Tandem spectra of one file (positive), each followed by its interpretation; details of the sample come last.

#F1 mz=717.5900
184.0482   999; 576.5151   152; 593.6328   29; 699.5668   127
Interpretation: Tentative composition C40H82N2O6P+. This scan alone may not settle the call. It comes off at 19.3 min.

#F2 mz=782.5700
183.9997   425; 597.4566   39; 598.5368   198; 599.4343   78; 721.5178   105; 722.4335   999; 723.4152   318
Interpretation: Tentative composition C44H81NO8P+. This scan alone may not settle the call. Much of the strong signal is not assigned to this ion. It comes off at 19.1 min.

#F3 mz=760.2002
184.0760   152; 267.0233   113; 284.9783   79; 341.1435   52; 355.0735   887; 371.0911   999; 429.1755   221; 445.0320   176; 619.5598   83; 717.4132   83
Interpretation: Reads as siloxane background ion. This scan alone may not settle the call. It comes off at 17.8 min.

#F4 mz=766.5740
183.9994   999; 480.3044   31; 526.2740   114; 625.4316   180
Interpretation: Tentative composition C44H81NO7P+. It comes off at 19.5 min.

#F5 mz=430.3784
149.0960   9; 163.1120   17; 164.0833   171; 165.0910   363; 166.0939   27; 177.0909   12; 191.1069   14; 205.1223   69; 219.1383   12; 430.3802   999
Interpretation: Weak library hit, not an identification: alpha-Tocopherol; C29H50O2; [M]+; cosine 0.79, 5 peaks. It comes off at 19.7 min.

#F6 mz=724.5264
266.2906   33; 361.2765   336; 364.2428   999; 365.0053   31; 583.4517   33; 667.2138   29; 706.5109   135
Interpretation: Tentative composition C41H75NO7P+. This scan alone may not settle the call. It comes off at 20.0 min.

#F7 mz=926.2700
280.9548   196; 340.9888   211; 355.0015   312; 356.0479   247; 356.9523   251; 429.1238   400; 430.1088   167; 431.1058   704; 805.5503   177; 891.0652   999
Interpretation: Reads as siloxane background ion. This scan alone may not settle the call. It comes off at 17.6 min.

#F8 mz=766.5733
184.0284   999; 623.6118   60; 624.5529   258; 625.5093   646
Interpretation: Tentative composition C44H81NO7P+. It comes off at 18.6 min.
Fragment ions: 184.0284: C8H9O3P+•

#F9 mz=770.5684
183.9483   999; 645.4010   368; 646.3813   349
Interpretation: Tentative composition C43H81NO8P+. Much of the strong signal is not assigned to this ion. It comes off at 18.1 min.

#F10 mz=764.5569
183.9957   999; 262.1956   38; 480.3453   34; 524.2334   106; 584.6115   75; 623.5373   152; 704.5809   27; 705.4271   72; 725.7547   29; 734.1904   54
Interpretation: Tentative composition C44H79NO7P+. It comes off at 18.4 min.

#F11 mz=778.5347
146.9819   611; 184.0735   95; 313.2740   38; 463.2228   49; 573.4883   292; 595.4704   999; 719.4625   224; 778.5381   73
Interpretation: Tentative composition C42H78NNaO8P+. It comes off at 17.9 min.
Fragment ions: 778.5381: precursor; 719.4625: C39H69NaO8P+ (C3H9N lost); 573.4883: C37H65O4+; 463.2228: C23H37NaO6P+; 146.9819: C2H5NaO4P+

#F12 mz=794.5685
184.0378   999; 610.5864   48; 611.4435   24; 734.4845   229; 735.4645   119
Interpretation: Tentative composition C45H81NO8P+. It comes off at 18.1 min.
Fragment ions: 184.0378: C4H11NO5P+

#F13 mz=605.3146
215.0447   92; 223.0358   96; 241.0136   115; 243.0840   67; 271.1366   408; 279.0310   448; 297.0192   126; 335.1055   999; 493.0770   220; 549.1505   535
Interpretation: The ion is C33H51O6P2+. This scan alone may not settle the call. It comes off at 20.1 min.

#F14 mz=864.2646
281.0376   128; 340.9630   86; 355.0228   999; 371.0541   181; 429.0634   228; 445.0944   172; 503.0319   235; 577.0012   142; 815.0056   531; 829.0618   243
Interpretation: Reads as siloxane background ion. This scan alone may not settle the call. It comes off at 18.7 min.

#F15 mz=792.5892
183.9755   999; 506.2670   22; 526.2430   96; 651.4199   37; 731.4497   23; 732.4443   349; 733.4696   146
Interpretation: Tentative composition C46H83NO7P+. This scan alone may not settle the call. It comes off at 19.8 min.

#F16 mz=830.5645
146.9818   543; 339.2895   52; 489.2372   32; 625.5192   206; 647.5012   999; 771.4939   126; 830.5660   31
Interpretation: Likely formula C46H82NO8P ([M+Na]+, ion C46H82NNaO8P+). Likely class: Glycerophospholipids. It comes off at 18.8 min.
Fragment ions: 830.5660: precursor; 771.4939: C43H73NaO8P+ (C3H9N lost); 339.2895: C21H39O3+; 146.9818: C2H5NaO4P+

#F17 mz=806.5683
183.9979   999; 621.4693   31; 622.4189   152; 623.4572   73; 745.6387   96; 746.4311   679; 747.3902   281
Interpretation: Tentative composition C46H81NO8P+. This scan alone may not settle the call. Much of the strong signal is not assigned to this ion. It comes off at 18.5 min.

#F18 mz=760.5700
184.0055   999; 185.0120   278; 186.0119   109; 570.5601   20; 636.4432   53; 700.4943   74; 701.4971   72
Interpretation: Tentative composition C45H78NO8+. This scan alone may not settle the call. Much of the strong signal is not assigned to this ion. It comes off at 19.3 min.

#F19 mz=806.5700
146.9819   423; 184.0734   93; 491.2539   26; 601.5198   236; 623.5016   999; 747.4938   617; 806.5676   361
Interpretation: Probably PC 36:3, C44H82NO8P, as [M+Na]+. It comes off at 19.6 min.
Fragment ions: 806.5676: precursor; 747.4938: C41H73NaO8P+ (C3H9N lost); 601.5198: C39H69O4+; 146.9819: C2H5NaO4P+

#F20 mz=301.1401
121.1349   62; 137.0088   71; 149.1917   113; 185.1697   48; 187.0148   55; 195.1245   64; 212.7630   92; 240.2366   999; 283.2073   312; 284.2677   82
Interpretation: Tentative composition C16H22NaO4+. This scan alone may not settle the call. Much of the strong signal is not assigned to this ion. It comes off at 18.1 min.

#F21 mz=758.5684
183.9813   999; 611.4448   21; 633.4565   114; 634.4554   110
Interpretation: Tentative composition C42H81NO8P+. This scan alone may not settle the call. Much of the strong signal is not assigned to this ion. It comes off at 19.9 min.

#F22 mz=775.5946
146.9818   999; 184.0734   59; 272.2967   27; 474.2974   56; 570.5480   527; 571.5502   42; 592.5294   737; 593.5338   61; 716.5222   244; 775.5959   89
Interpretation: Tentative composition C42H84N2O8P+. This scan alone may not settle the call. It comes off at 19.3 min.
Fragment ions: 775.5959: precursor; 716.5222: C39H75NO8P+ (C3H9N lost); 592.5294: C37H70NO4+; 474.2974: C24H45NO6P+; 184.0734: C5H15NO4P+

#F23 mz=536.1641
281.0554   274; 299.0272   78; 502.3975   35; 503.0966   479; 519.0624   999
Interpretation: Reads as siloxane background ion. This scan alone may not settle the call. It comes off at 18.4 min.

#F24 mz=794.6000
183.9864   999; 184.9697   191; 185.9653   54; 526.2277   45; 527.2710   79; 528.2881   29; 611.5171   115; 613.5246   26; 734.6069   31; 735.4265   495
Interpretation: Tentative composition C46H85NO7P+. This scan alone may not settle the call. It comes off at 19.8 min.

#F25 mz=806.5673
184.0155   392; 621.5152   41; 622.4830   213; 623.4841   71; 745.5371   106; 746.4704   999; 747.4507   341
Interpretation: Tentative composition C46H81NO8P+. This scan alone may not settle the call. Much of the strong signal is not assigned to this ion. It comes off at 17.6 min.

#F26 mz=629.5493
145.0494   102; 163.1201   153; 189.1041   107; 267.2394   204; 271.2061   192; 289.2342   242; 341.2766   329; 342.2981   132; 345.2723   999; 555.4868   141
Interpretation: Tentative composition C41H73O4+. Much of the strong signal is not assigned to this ion. It comes off at 17.8 min.

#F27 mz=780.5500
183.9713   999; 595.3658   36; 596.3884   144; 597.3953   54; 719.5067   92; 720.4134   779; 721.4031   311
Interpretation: Tentative composition C44H79NO8P+. Much of the strong signal is not assigned to this ion. It comes off at 17.6 min.

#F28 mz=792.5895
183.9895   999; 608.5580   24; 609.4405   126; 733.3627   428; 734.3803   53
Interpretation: Tentative composition C46H83NO7P+. Much of the strong signal is not assigned to this ion. It comes off at 18.5 min.

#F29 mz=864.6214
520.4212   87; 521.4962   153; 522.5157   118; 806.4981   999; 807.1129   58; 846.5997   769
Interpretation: Tentative composition C46H88NO13+. What was isolated is the M+2 isotope of that ion. It comes off at 18.3 min.

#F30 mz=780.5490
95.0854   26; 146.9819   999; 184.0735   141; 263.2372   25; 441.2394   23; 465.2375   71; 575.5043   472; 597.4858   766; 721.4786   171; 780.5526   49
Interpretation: Likely formula C42H80NO8P ([M+Na]+, ion C42H80NNaO8P+). Likely class: Glycerophospholipids. It comes off at 19.0 min.
Fragment ions: 780.5526: precursor; 721.4786: C39H71NaO8P+ (C3H9N lost); 575.5043: C37H67O4+; 465.2375: C23H39NaO6P+; 146.9819: C2H5NaO4P+

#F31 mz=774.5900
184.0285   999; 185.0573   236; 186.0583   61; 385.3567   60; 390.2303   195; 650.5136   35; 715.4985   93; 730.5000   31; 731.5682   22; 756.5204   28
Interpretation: Tentative composition C46H80NO8+. This scan alone may not settle the call. Much of the strong signal is not assigned to this ion. It comes off at 19.9 min.

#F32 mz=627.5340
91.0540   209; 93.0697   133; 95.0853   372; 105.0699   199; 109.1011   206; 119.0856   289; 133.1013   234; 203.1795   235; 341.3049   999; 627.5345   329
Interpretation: Tentative composition C41H71O4+. It comes off at 17.7 min.
Fragment ions: 627.5345: precursor; 341.3049: C21H41O3+; 203.1795: C15H23+; 133.1013: C10H13+; 119.0856: C9H11+; 109.1011: C8H13+; 105.0699: C8H9+; 95.0853: C7H11+; 93.0697: C7H9+; 91.0540: C7H7+

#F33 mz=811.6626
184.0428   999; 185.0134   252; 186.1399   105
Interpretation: Tentatively the lipid SM 42:3;O2 (C47H91N2O6P, [M+H]+). This scan alone may not settle the call. It comes off at 19.3 min.

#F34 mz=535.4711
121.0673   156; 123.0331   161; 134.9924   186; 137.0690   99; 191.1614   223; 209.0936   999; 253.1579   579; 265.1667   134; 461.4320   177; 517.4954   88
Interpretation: The ion is C34H63O4+. This scan alone may not settle the call. Much of the strong signal is not assigned to this ion. It comes off at 18.0 min.

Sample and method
Species: Homo sapiens
Instrument: LTQ Velos ETD
Clinical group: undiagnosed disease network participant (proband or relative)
Method: LC-MS/MS lipidomics, positive mode
Material: blood plasma
Study: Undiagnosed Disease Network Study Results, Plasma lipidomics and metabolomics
